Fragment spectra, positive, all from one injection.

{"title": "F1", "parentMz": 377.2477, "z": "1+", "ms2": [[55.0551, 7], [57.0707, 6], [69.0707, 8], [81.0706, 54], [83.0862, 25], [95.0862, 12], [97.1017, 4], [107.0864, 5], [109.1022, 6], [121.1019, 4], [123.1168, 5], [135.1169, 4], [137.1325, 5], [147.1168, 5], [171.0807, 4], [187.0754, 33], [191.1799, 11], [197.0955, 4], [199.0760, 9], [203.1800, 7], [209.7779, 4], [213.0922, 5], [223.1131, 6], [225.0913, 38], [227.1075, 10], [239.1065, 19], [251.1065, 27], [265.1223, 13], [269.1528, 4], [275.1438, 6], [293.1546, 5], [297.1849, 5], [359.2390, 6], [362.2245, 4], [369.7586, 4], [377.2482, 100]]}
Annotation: Best ion formula, uncertain: C26H33O2+. Estimated probability 0.52. tR 748 s.
Candidates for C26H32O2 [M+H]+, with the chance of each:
  CC(C)=CCCC(C)=CCCC(C)=CCC1=C(C)C(=O)c2ccccc2C1=O 38%
  CC(C)=CCCC(C)=CCCC1(C)C=Cc2c(C)c(O)c3ccccc3c2O1 8%
  not listed 54%

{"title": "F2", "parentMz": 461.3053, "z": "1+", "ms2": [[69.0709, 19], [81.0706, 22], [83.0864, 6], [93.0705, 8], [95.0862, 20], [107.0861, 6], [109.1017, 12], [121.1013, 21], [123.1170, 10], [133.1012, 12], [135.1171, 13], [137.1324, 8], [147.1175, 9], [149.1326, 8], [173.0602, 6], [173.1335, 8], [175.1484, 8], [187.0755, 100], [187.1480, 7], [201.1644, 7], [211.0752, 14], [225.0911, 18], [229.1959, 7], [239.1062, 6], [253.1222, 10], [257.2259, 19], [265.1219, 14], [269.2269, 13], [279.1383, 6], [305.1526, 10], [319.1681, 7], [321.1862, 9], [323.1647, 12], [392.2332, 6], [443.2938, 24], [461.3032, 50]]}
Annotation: [M+H]+ of C31H40O3; a weak lead is CC(C)=CCCC(C)=CCCC1(C)OC1CCC(C)=CCC1=C(C)C(=O)c2ccccc2C1=O or something close to it. Class: Prenol lipids. Estimated probability 0.50. tR 748 s.
Candidates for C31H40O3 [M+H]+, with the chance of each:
  CC(C)=CCCC(C)=CCCC1(C)OC1CCC(C)=CCC1=C(C)C(=O)c2ccccc2C1=O 16%
  omega-hydroxymenaquinone-4, CC(=CCCC(C)=CCCC(C)=CCCC(C)=CCC1=C(C)C(=O)c2ccccc2C1=O)CO 6%
  CC(=CCCC(C)=CCC1=C(C)C(=O)c2ccccc2C1=O)CCC=C(C)CCC1OC1(C)C 3%
  not listed 75%

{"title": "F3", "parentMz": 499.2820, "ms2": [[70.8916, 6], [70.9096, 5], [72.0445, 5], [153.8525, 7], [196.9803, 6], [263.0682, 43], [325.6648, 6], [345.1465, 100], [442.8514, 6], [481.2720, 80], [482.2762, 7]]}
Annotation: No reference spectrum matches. Ranked ion formulas (unconfirmed): C28H39N2O6+ 0.21. Mass differences fit H2O to 481.2720. tR 748 s.

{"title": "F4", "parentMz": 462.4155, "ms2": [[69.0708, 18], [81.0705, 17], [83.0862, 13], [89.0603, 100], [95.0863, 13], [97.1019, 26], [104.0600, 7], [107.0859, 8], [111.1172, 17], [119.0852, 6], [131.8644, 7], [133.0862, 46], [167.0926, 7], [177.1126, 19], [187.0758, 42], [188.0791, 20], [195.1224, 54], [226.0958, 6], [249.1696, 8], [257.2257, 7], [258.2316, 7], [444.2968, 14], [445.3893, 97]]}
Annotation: [M+NH4]+ of C26H52O5; a weak lead is 2-[2-[2-(2-octadec-9-enoxyethoxy)ethoxy]ethoxy]ethanol, CCCCCCCCC=CCCCCCCCCOCCOCCOCCOCCO or something close to it. Class: Organooxygen compounds. Estimated probability 0.59. tR 749 s.
Candidates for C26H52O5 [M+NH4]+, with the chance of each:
  2-[2-[2-(2-octadec-9-enoxyethoxy)ethoxy]ethoxy]ethanol, CCCCCCCCC=CCCCCCCCCOCCOCCOCCOCCO 59%
  not listed 41%

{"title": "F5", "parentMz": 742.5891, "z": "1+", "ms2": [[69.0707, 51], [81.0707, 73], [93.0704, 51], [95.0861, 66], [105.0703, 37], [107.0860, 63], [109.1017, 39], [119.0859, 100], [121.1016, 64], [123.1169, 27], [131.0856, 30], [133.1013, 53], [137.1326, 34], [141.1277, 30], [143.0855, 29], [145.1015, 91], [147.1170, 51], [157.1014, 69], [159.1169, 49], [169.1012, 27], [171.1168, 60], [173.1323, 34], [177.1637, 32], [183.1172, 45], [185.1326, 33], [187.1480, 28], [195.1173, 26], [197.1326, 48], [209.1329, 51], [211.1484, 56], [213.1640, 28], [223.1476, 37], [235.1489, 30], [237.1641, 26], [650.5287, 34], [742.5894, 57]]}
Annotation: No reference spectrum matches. Formula: undetermined. Fragments with one fitting formula: 145.1015 C11H13+, 121.1016 C9H13+, 119.0859 C9H11+, 109.1017 C8H13+, 107.0860 C8H11+, 95.0861 C7H11+, 93.0704 C7H9+, 81.0707 C6H9+. tR 750 s.

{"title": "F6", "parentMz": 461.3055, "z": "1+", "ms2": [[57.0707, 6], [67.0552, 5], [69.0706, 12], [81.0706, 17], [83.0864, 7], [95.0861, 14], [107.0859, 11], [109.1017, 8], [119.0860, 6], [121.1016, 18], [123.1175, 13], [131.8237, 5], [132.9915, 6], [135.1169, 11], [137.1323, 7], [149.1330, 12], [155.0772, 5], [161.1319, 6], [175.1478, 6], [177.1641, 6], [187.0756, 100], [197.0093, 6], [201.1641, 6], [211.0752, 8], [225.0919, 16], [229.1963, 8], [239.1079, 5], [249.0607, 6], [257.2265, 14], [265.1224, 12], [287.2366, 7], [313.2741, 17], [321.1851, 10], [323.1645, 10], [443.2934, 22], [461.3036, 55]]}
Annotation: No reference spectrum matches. Formula: undetermined. Fragments with one fitting formula: 149.1330 C11H17+, 123.1175 C9H15+, 121.1016 C9H13+, 109.1017 C8H13+, 107.0859 C8H11+, 95.0861 C7H11+, 81.0706 C6H9+, 69.0706 C5H9+. tR 756 s.

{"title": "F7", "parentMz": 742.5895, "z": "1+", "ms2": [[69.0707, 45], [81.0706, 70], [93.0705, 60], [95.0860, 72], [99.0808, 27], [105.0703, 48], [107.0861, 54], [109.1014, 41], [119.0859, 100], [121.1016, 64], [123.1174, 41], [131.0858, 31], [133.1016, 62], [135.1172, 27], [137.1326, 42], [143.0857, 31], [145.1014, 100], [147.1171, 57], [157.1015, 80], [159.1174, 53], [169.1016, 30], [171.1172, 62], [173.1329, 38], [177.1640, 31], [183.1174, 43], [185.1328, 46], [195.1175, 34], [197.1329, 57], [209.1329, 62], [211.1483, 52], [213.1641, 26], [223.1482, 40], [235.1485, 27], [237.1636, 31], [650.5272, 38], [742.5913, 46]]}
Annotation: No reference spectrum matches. Formula: undetermined. Fragments with one fitting formula: 171.1172 C13H15+, 157.1015 C12H13+, 145.1014 C11H13+, 133.1016 C10H13+, 121.1016 C9H13+, 119.0859 C9H11+, 95.0860 C7H11+, 81.0706 C6H9+. tR 758 s.

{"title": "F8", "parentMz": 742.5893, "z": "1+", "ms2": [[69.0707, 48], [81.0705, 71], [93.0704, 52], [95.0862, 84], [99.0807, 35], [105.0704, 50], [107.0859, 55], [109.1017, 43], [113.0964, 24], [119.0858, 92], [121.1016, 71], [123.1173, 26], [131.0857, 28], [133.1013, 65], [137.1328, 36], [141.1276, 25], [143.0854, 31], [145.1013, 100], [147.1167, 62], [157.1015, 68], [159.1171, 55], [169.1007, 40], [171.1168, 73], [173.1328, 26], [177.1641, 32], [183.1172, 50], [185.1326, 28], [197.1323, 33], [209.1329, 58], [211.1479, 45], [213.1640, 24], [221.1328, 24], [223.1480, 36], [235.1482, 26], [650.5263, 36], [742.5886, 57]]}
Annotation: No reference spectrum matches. Formula: undetermined. Fragments with one fitting formula: 157.1015 C12H13+, 133.1013 C10H13+, 121.1016 C9H13+, 119.0858 C9H11+, 107.0859 C8H11+, 95.0862 C7H11+, 93.0704 C7H9+, 81.0705 C6H9+. tR 766 s.

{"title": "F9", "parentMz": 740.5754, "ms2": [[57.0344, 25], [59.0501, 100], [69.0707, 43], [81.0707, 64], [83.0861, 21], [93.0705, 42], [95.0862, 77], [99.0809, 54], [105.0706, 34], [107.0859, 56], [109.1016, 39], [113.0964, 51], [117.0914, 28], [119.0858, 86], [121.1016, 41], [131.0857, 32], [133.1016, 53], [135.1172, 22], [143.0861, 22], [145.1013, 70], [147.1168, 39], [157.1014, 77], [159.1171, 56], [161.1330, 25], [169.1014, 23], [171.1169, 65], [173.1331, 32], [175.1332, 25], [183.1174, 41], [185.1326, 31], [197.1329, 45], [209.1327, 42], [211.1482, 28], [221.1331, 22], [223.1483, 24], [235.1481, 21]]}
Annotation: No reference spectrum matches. Formula: undetermined. Fragments with one fitting formula: 133.1016 C10H13+, 119.0858 C9H11+, 113.0964 C7H13O+, 107.0859 C8H11+, 99.0809 C6H11O+, 95.0862 C7H11+, 93.0705 C7H9+, 81.0707 C6H9+. tR 766 s.

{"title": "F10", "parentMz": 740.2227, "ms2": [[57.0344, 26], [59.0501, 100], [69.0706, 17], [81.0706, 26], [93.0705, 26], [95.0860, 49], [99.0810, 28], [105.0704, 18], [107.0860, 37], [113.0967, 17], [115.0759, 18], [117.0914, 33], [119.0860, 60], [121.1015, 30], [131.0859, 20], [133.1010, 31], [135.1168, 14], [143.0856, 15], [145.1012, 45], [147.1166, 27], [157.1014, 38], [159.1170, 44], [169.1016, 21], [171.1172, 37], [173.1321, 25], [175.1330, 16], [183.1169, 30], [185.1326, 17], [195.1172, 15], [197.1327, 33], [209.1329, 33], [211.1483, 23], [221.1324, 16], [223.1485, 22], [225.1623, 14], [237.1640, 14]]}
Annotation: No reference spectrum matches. Formula: undetermined. Fragments with one fitting formula: 171.1172 C13H15+, 121.1015 C9H13+, 119.0860 C9H11+, 117.0914 C6H13O2+, 107.0860 C8H11+, 99.0810 C6H11O+, 95.0860 C7H11+, 93.0705 C7H9+. tR 767 s.

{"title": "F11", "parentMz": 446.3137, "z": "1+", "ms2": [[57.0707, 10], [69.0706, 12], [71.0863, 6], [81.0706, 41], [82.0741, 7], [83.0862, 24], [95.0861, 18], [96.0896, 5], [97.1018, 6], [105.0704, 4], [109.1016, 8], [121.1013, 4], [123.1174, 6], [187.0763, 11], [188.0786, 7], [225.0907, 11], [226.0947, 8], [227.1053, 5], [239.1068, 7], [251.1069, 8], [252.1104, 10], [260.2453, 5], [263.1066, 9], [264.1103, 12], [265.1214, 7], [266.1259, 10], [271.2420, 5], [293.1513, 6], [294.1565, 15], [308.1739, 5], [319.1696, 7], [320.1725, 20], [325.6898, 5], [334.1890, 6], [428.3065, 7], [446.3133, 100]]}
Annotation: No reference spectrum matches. Formula: undetermined. Fragments with one fitting formula: 123.1174 C9H15+, 109.1016 C8H13+, 97.1018 C7H13+, 95.0861 C7H11+, 83.0862 C6H11+, 81.0706 C6H9+, 71.0863 C5H11+, 69.0706 C5H9+. tR 769 s.

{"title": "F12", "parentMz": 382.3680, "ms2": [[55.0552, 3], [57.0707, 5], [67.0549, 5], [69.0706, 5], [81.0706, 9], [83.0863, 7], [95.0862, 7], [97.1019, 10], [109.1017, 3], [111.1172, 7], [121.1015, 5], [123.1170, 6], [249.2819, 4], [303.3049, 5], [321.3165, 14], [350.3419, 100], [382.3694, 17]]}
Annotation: The ion is C24H48NO2+. tR 770 s.

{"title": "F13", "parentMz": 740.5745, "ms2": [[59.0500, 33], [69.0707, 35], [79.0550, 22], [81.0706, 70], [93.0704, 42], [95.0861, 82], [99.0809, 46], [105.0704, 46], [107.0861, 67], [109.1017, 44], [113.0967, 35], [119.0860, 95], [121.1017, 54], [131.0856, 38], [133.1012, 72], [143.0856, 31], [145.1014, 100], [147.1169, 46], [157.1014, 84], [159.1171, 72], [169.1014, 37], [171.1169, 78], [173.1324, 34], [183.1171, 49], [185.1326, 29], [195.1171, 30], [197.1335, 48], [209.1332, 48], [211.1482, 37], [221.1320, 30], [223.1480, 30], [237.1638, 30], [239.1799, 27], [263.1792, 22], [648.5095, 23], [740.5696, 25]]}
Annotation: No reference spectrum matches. Formula: undetermined. Fragments with one fitting formula: 159.1171 C12H15+, 145.1014 C11H13+, 121.1017 C9H13+, 119.0860 C9H11+, 107.0861 C8H11+, 99.0809 C6H11O+, 95.0861 C7H11+, 81.0706 C6H9+. tR 773 s.

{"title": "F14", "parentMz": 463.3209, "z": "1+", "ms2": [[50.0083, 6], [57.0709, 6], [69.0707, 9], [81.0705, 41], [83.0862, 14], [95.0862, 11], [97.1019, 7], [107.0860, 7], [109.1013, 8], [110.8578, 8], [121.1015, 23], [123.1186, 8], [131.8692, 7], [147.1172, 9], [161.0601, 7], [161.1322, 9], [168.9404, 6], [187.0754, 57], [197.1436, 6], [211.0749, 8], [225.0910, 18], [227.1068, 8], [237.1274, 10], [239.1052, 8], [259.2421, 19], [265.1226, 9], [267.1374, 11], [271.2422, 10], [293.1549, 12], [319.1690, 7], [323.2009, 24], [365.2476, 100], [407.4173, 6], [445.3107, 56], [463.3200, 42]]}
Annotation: Best ion formula, uncertain: C31H43O3+. tR 776 s.

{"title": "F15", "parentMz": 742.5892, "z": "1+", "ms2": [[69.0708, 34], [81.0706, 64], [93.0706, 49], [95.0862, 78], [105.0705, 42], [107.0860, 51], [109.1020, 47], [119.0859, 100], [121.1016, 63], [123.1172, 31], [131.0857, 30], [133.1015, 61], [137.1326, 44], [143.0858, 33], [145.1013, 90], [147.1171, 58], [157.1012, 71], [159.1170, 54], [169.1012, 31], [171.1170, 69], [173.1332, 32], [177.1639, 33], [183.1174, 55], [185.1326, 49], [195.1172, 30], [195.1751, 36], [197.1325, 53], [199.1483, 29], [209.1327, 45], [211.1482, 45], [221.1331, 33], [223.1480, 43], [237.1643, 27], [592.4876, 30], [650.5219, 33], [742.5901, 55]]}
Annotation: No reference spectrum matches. Formula: undetermined. Fragments with one fitting formula: 147.1171 C11H15+, 133.1015 C10H13+, 121.1016 C9H13+, 119.0859 C9H11+, 107.0860 C8H11+, 95.0862 C7H11+, 93.0706 C7H9+, 81.0706 C6H9+. tR 780 s.

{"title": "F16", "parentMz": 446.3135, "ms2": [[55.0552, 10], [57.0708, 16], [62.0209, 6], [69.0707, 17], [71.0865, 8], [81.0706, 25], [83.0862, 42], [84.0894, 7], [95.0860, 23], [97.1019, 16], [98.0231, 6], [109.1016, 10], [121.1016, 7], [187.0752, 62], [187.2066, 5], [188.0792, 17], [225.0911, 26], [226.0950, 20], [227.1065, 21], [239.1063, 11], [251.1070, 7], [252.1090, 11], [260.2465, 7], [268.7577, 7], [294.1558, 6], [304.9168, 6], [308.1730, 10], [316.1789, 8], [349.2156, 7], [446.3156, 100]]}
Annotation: The ion is C31H41O2+. The selected precursor is its M+1 isotope peak. tR 785 s.

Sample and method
Organism or sample type: Halapricum desulfurican
MS platform: Q Exactive
Strain: HSR12-1
Material: archaeal cells, intact polar lipids
Data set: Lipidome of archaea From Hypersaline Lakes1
